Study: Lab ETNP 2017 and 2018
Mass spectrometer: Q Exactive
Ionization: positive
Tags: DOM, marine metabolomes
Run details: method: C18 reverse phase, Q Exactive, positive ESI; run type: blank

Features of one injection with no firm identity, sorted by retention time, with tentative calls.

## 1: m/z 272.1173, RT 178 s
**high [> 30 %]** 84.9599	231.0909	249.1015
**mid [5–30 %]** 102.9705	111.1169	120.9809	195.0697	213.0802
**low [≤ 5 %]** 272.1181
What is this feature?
Reads as calcium adduct ion (CaC11H22NO4+). (p = 0.80)

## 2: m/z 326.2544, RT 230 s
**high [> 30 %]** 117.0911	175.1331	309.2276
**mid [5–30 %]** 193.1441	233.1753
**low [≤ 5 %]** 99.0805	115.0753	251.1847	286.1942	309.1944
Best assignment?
Precursor loses NH3 to 309.2276. [M+NH4]+ of C15H32O6; a weak lead is PPG (5), CC(O)COC(C)COC(C)COC(C)COC(C)CO or something close to it. (p = 0.57).
Ranked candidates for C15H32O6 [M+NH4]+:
- PPG (5), CC(O)COC(C)COC(C)COC(C)COC(C)CO: 0.33
- OCCCOCCCOCCCOCCCOCCCO: 0.22
- CC(O)COCC(C)OCC(C)OCC(C)OCC(C)O (in silico): 0.06
- CC(O)COC(C)COCC(C)OCC(C)OCC(C)O: 0.04
- CC(O)COCC(C)OC(C)COCC(C)OC(C)CO: 0.03
- not listed: 0.32

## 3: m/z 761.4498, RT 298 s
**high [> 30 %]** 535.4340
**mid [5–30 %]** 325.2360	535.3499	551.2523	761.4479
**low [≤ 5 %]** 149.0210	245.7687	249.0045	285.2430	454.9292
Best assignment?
Probably SQDG 28:0, C37H70O12S, as [M+Na]+. (p = 0.73)

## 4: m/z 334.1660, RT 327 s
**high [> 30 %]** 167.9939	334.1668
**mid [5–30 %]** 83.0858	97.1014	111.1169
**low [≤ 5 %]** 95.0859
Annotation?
Ion C19H28NS2+, likely [M+H]+ of C19H27NS2; structure open. Class: Benzothiazoles. (p = 0.85)

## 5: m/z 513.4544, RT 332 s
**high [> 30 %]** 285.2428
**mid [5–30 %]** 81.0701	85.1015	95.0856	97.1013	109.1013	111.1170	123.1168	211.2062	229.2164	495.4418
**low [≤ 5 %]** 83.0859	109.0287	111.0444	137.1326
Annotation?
Precursor loses H2O to 495.4418. Low-mass fragments fit 123.1168 C9H15+, 111.1170 C8H15+, 109.1013 C8H13+, 97.1013 C7H13+, 95.0856 C7H11+, 85.1015 C6H13+, 81.0701 C6H9+. Ranked ion formulas (unconfirmed): C31H61O5+ 0.85. Top candidate: [M+H]+ of C31H60O5. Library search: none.

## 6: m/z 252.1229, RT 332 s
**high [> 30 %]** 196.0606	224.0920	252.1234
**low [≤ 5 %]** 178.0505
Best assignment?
Precursor loses C2H4 to 224.0920, C4H8 to 196.0606. [M+H]+ of C13H17NO4, probably CCOC(=O)c1cc(C(=O)OCC)c(C)nc1C. (p = 0.73).
Ranked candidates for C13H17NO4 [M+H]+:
- CCOC(=O)c1cc(C(=O)OCC)c(C)nc1C: 0.73
- diethyl 2-ethylpyridine-3,5-dicarboxylate, CCOC(=O)c1cnc(CC)c(C(=O)OCC)c1: 0.08
- not listed: 0.19

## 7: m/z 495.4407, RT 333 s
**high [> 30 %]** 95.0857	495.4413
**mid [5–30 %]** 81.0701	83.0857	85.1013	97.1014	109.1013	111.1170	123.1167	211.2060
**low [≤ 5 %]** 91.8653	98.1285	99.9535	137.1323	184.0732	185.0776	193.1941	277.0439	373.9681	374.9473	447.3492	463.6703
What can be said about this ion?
Ion formula probably C31H59O4+. (p = 0.80)

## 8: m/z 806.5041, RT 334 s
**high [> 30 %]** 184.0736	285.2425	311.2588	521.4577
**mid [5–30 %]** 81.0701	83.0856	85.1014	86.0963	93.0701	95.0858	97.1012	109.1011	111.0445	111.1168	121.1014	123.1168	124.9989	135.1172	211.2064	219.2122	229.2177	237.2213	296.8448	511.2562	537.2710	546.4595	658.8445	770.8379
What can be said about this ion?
Low-mass fragments fit 135.1172 C10H15+, 123.1168 C9H15+, 121.1014 C9H13+, 109.1011 C8H13+, 95.0858 C7H11+, 85.1014 C6H13+, 83.0856 C6H11+, 81.0701 C6H9+. No formula scored well. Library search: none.

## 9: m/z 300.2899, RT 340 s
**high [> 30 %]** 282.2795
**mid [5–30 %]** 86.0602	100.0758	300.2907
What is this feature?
Precursor loses H2O to 282.2795. Tentatively the lipid SPB 18:1;O2 (C18H37NO2, [M+H]+). (p = 0.59)

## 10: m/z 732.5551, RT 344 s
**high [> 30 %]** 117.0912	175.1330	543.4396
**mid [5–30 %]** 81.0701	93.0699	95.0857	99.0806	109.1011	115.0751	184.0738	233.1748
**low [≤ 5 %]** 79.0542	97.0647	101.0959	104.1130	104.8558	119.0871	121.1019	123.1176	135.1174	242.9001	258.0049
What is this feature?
Low-mass fragments fit 109.1011 C8H13+, 95.0857 C7H11+, 93.0699 C7H9+, 81.0701 C6H9+. Ranked ion formulas (unconfirmed): C40H79NO8P+ 0.68. Top candidate: [M+H]+ of C40H78NO8P. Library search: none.

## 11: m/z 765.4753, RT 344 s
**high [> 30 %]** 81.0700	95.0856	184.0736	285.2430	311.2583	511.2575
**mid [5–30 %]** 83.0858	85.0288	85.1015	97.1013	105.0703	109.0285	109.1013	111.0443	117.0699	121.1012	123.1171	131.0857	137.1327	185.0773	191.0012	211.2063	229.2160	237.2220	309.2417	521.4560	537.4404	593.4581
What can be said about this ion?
Low-mass fragments fit 123.1171 C9H15+, 109.1013 C8H13+, 97.1013 C7H13+, 95.0856 C7H11+, 85.1015 C6H13+, 85.0288 C4H5O2+, 83.0858 C6H11+, 81.0700 C6H9+. No formula scored well. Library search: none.

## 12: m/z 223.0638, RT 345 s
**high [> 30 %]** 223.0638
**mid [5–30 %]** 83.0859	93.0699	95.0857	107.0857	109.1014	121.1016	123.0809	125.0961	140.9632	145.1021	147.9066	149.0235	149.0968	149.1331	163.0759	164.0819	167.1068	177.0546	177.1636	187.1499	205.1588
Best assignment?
Low-mass fragments fit 107.0857 C8H11+, 95.0857 C7H11+, 93.0699 C7H9+, 83.0859 C6H11+. No formula scored well. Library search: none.

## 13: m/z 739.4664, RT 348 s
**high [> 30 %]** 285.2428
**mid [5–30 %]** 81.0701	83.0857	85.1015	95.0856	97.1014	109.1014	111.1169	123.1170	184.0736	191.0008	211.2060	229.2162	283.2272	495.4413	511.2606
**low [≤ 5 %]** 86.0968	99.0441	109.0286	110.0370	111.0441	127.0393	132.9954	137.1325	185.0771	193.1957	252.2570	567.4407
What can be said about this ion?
Tentatively the lipid SQDG 28:0 (C37H70O12S, [M+H]+). (p = 0.52)

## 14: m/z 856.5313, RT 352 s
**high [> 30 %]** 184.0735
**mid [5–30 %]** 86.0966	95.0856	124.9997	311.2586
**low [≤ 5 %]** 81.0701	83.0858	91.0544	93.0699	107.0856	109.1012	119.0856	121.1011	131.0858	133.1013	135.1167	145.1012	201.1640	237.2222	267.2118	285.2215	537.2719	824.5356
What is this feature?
Low-mass fragments fit 95.0856 C7H11+, 86.0966 C5H12N+. No formula scored well. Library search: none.

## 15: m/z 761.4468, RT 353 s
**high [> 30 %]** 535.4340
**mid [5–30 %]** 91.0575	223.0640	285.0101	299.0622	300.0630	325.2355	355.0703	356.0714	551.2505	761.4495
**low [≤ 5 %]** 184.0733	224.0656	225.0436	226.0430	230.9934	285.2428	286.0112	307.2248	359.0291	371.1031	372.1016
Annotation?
Tentatively the lipid SQDG 28:0 (C37H70O12S, [M+Na]+). (p = 0.69)

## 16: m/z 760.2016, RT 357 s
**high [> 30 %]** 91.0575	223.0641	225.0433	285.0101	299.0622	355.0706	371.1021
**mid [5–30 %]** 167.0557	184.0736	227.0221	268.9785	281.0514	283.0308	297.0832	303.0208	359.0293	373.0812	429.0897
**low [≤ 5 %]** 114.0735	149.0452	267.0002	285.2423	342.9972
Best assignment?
Reads as siloxane background ion. (p = 0.95)

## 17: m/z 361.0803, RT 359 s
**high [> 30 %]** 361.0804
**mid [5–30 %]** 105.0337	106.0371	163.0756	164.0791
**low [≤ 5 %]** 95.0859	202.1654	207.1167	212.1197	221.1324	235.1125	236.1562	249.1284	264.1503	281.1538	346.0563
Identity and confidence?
Ranked ion formulas (unconfirmed): C13H18N2O8P+ 0.36. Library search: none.

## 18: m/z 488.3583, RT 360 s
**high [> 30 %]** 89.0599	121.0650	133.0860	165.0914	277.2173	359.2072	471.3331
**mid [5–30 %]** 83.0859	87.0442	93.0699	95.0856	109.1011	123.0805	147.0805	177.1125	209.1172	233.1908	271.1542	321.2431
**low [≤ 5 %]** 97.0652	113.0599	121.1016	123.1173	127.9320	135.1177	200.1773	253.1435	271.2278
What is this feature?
Precursor loses NH3 to 471.3331. [M+NH4]+ of C26H46O7, probably CC(C)(C)CC(C)(C)c1ccc(OCCOCCOCCOCCOCCOCCO)cc1. (p = 0.77).
Ranked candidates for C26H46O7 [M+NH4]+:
- CC(C)(C)CC(C)(C)c1ccc(OCCOCCOCCOCCOCCOCCO)cc1: 0.77
- not listed: 0.23

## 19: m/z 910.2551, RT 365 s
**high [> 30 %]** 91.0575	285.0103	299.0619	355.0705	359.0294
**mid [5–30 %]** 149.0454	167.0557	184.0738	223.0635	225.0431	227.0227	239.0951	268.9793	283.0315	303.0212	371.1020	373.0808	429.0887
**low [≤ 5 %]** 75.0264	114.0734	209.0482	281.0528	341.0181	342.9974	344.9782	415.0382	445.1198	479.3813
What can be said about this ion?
Reads as siloxane background ion. (p = 0.95)
